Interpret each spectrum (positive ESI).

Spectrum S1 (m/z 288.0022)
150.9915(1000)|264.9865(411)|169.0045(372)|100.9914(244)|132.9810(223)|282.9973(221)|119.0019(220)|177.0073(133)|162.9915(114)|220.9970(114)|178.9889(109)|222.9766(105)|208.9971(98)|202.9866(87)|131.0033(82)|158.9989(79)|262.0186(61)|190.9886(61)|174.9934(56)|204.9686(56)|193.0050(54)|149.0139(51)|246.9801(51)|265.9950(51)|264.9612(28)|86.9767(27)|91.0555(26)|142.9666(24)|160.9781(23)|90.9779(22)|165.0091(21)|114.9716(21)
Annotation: Reads as calcium adduct ion (CaC9H9N2O5Na+). Estimated probability 0.73. Elutes at 99 s.

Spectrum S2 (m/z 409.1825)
409.1832(1000) <precursor>|163.0390(225) <C9H7O3+>|203.0527(169) <C6H12NaO6+>|229.1234(102)|248.0576(76)|237.0095(36)|201.0402(29) <C8H9O6+>|145.0299(23)|133.1025(17)|173.1997(16)
Annotation: C19H30NaO8+; most likely C19H30O8 as [M+Na]+. No structure assigned. This scan alone may not settle the call. Estimated probability 0.91. Elutes at 101 s.

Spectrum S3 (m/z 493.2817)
493.2809(1000) <precursor>|265.0861(341) <C17H13O3+>|155.1179(160) <C8H15N2O+>|251.0698(143) <C16H11O3+>|98.0979(109)|163.0413(101)|214.1938(99)|229.2057(94)|266.0938(92) <C15H12N3O2+>|119.0503(70) <C8H7O+>|464.2606(38)|100.0770(35)|450.2453(34)|120.0581(28)|465.2677(27)|322.1482(26)|112.1134(25)|129.1391(23) <C7H17N2+>|84.0819(22) <C5H10N+>|145.0309(22)|212.1781(22)|263.0228(18)|252.0763(18) <C14H10N3O2+>|129.0531(16)
Annotation: Tentatively O=C1C2c3cc(ccc3OC2c2ccc(O)cc2)C2CC(O)=NCCCN1CCCCNCCCN2 or a related isomer (C28H36N4O4, [M+H]+). Likely class: 2-arylbenzofuran flavonoids. Estimated probability 0.51. Elutes at 106 s.
Ranked candidates for C28H36N4O4 [M+H]+: O=C1C2c3cc(ccc3OC2c2ccc(O)cc2)C2CC(O)=NCCCN1CCCCNCCCN2: 0.35; O=C1CC2NCCCNCCCCN(CCCN1)C(=O)C=Cc1ccc(O)c(c1)Oc1ccc2cc1: 0.12; O=C1CC2NCCCNCCCCN(CCCN1)C(=O)C1c3c(cccc32)OC1c1ccc(O)cc1: 0.11; O=C1CC2NCCCCNCCCN(CCCN1)C(=O)C1c3cc2ccc3OC1c1ccc(O)cc1: 0.06; not listed: 0.36

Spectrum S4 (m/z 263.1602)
158.0813(1000) <C7H12NO3+ (C4H11NO2 lost)>|172.0967(170) <C8H14NO3+ (C3H9NO2 lost)>|87.0447(151) <C4H7O2+ (C7H16N2O3 lost)>|159.0849(104)|86.0606(51) <C4H8NO+ (C7H15NO4 lost)>|218.1055(43)|150.9923(21)
Annotation: Tentative composition C11H23N2O5+. Estimated probability 0.80. Elutes at 108 s.
Ranked candidates: NCCOCCOCCNC(=O)CCCC(=O)O as [M+H]+: 0.06; 2-(butanoylamino)-5-ethoxy-5-oxopentanoic acid, CCCC(=O)NC(CCC(=O)OCC)C(=O)O as [M+NH4]+: 0.06; not listed: 0.88

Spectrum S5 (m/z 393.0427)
231.0111(1000) <C6H8NaO8+ (C9H6O3 lost)>|163.0390(544) <C9H7O3+>|185.0209(170) <C9H6NaO3+>|232.0146(82)|164.0423(63)|393.0429(53) <precursor>|145.0284(52) <C9H5O2+>|135.0441(40)|149.0235(22)
Annotation: Tentatively 2-O-Caffeoylhydroxycitric acid, O=C(O)CC(O)(C(=O)O)C(OC(=O)C=Cc1ccc(O)c(O)c1)C(=O)O (C15H14O11, [M+Na]+). Estimated probability 0.59. Elutes at 103 s.
Ranked candidates for C15H14O11 [M+Na]+: 2-O-Caffeoylhydroxycitric acid, O=C(O)CC(O)(C(=O)O)C(OC(=O)C=Cc1ccc(O)c(O)c1)C(=O)O: 0.59; not listed: 0.41

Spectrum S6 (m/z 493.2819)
163.0392(1000) <C9H7O3+>|493.2808(924) <precursor>|265.0906(435)|155.1201(176)|229.2061(147)|98.0976(69) <C6H12N+>|266.0924(66)|251.0729(66)|164.0441(63)|119.0503(61) <C8H7O+>|307.0831(57) <C16H11N4O3+ (C12H26O lost)>|325.0930(35)|142.0552(33)|212.1801(28)|235.2656(27)|243.9860(27)|164.1805(26)|100.0771(25)
Annotation: Tentatively O=C1C2c3cc(ccc3OC2c2ccc(O)cc2)C2CC(O)=NCCCN1CCCCNCCCN2 or a related isomer (C28H36N4O4, [M+H]+). Likely class: 2-arylbenzofuran flavonoids. This scan alone may not settle the call. Estimated probability 0.51. Elutes at 100 s.
Ranked candidates for C28H36N4O4 [M+H]+: O=C1C2c3cc(ccc3OC2c2ccc(O)cc2)C2CC(O)=NCCCN1CCCCNCCCN2: 0.30; O=C1CC2NCCCCNCCCN(CCCN1)C(=O)C1c3cc2ccc3OC1c1ccc(O)cc1: 0.07; O=C1CC2NCCCNCCCCN(CCCN1)C(=O)C=Cc1ccc(O)c(c1)Oc1ccc2cc1: 0.06; O=C1CC2NCCCNCCCCN(CCCN1)C(=O)C1c3c(cccc32)OC1c1ccc(O)cc1: 0.05; not listed: 0.52

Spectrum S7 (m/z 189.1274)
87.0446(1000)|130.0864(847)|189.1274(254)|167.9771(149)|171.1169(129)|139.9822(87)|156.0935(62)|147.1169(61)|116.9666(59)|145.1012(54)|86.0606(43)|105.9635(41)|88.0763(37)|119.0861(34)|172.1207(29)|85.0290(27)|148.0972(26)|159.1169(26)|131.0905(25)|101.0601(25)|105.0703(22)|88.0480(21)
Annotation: Tentative composition C13H17O+. May be an in-source fragment. Much of the strong signal is not assigned to this ion. Elutes at 105 s.

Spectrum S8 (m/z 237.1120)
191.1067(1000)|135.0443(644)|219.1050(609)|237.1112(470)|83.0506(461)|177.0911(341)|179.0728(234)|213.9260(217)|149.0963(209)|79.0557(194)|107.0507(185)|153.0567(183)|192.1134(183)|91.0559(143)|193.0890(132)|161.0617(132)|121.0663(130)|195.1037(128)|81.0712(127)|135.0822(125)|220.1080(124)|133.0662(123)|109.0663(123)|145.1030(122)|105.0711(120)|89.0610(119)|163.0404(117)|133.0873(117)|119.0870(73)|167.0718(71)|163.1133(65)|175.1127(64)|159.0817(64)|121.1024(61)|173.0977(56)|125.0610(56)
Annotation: The ion is C13H17O4+. This scan alone may not settle the call. Elutes at 97 s.

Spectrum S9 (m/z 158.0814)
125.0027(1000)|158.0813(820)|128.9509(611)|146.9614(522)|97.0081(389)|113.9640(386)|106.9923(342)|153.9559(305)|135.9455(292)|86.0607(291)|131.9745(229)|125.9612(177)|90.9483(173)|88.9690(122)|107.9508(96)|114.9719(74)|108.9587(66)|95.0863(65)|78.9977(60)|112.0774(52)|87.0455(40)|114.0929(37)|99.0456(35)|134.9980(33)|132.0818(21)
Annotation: The ion is C7H12NO3+. Another ion of the same compound would help confirm this. Much of the strong signal is not assigned to this ion. Elutes at 99 s.

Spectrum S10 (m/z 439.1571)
421.1469(1000) <C19H26NaO9+ (H2O lost)>|163.0390(542) <C9H7O3+>|203.0526(332) <C6H12NaO6+>|422.1495(283)|223.0201(41)|305.0275(33)|221.0311(30)|135.0453(30)|145.0298(30)|423.1613(28)|143.0204(27)|164.0438(23)|261.0363(23)|318.2105(21)|375.7908(20)
Annotation: Tentative composition C19H28NaO10+. Estimated probability 0.65. Elutes at 105 s.

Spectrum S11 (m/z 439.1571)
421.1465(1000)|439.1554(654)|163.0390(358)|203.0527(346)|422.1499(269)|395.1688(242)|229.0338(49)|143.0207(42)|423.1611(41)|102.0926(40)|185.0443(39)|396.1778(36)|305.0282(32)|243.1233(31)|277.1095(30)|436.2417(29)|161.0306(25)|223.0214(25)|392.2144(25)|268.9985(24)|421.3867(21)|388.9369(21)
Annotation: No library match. No confident formula. Precursor loses H2O to 421.1465, CO2 to 395.1688. Elutes at 98 s.

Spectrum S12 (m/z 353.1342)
163.0390(1000) <C9H7O3+ (C7H14N2O4 lost)>|290.1020(681) <C15H16NO5+ (CH5NO2 lost)>|271.1075(403) <C15H15N2O3+ (CH6O4 lost)>|336.1143(248)|291.1057(133)|299.1025(125) <C16H15N2O4+ (3 H2O lost)>|318.1029(98)|300.0925(97)|335.1301(96)|317.1194(92)|243.1165(88)|287.1075(86)|272.1160(72)|245.0965(71)|260.0952(68)|127.0406(67)|306.1007(59)|164.0723(58)|272.0928(56) <C15H14NO4+ (CH7NO3 lost)>|145.0295(49) <C9H5O2+>|229.0987(48) <C13H13N2O2+ (C3H8O5 lost)>|147.0451(44) <C9H7O2+>|337.1159(36)|164.0351(34)|290.0731(32)|281.0952(32)|135.0453(32)|271.0822(29)|214.0896(25)|244.0972(25)|109.0298(22)|335.0932(20)
Annotation: C16H21N2O7+; most likely C16H20N2O7 as [M+H]+. No structure assigned. Estimated probability 0.74. Elutes at 97 s.

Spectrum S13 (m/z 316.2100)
102.0918(1000) <C5H12NO+>|316.2117(485) <precursor>|123.1170(189) <C9H15+ (C7H15NO5 lost)>|81.0713(79)|154.0862(68) <C8H12NO2+ (C8H18O3 lost)>|103.0951(56)|128.1088(41)|115.0407(38)|271.1113(34)|84.0822(33)
Annotation: Tentative composition C16H30NO5+. This scan alone may not settle the call. Estimated probability 0.62. Elutes at 103 s.
Ranked candidates for C16H29NO5 [M+H]+: COC(=O)CCC(=O)OCCN1C(C)(C)CC(O)CC1(C)C: 0.17; C=C(CC(=O)OC)OOCCN1C(C)(C)CC(O)CC1(C)C: 0.03; not listed: 0.80

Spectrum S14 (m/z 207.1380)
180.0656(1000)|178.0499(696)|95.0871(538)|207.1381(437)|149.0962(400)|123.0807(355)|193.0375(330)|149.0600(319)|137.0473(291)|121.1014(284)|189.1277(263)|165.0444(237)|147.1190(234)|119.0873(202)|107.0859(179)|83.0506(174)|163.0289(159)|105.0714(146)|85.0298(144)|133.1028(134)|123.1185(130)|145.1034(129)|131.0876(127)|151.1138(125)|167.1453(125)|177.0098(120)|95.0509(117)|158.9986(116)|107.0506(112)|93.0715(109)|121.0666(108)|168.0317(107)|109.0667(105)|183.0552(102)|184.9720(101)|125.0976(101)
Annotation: The ion is C13H19O2+. This scan alone may not settle the call. Much of the strong signal is not assigned to this ion. Elutes at 100 s.

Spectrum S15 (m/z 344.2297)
148.0392(1000) <C8H6NO2+ (C10H25N2Na lost)>|89.0603(946)|133.0861(687)|164.0707(631) <C9H10NO2+ (C9H21N2Na lost)>|166.0522(358)|327.2008(285)|177.1151(194)|85.0292(161) <C4H5O2+>|182.0821(157)|147.0461(145)|165.0570(143)|120.0461(127)|108.0825(97)|87.0454(92)|136.0773(83)|165.0756(81)|149.0438(72)|255.0215(55)|126.0924(53) <C7H12NO+>|328.2087(52)|154.0875(46) <C8H12NO2+ (C10H19N2Na lost)>|183.0896(41) <C10H12N2Na+ (C8H19NO2 lost)>|273.0318(39)|144.1033(38)|134.0910(37)|179.9755(37)|130.0876(33)|121.0657(32)|145.0511(31)|131.0720(29)|113.9651(28)|129.1298(23)|163.0405(22)|134.9745(21)
Annotation: Tentative composition C18H31N3NaO2+. Estimated probability 0.65. Elutes at 100 s.

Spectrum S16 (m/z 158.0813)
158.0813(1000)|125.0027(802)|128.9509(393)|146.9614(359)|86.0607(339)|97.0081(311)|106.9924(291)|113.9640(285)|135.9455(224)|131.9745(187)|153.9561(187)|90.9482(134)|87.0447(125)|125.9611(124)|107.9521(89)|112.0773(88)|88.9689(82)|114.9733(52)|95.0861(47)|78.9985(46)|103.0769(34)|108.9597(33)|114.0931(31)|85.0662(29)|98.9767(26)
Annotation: The ion is C7H12NO3+. Another ion of the same compound would help confirm this. Much of the strong signal is not assigned to this ion. Elutes at 108 s.

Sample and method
Organism: Zea mays
Mass spectrometer: Q-Exactive
Sample: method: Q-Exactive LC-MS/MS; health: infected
Data set: 3D-Maize I
MassIVE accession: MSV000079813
